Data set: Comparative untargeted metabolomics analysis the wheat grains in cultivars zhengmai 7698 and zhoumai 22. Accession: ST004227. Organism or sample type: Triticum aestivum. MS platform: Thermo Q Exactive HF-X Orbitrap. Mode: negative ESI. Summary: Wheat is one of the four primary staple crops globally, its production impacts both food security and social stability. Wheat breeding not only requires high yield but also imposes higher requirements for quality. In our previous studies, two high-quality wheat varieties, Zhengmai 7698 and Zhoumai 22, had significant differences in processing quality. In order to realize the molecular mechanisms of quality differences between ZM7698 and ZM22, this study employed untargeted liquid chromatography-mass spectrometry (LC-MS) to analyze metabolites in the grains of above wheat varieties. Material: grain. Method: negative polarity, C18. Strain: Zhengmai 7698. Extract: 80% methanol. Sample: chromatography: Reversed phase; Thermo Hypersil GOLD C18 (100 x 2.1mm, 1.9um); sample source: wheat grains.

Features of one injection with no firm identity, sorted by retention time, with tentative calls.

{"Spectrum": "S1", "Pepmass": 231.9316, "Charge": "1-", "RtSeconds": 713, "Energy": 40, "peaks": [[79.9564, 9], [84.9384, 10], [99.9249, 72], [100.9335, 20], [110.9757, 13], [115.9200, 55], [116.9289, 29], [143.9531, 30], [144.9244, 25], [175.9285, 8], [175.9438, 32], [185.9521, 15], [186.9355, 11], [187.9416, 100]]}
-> Reads as inorganic or metal-containing ion.

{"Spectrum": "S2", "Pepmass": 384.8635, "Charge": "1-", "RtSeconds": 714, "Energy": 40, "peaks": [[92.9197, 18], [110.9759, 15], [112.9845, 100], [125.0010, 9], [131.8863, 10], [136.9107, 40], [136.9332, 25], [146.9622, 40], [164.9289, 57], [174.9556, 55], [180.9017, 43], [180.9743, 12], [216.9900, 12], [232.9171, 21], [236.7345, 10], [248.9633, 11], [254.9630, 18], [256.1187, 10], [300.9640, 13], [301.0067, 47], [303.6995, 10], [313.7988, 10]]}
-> Reads as inorganic or metal-containing ion. The spectrum may be mixed.

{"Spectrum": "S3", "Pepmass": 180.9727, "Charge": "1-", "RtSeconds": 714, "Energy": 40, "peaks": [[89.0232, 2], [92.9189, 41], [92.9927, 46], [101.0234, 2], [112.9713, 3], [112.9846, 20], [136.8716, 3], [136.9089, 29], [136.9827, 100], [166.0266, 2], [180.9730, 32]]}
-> Reads as inorganic or metal-containing ion.
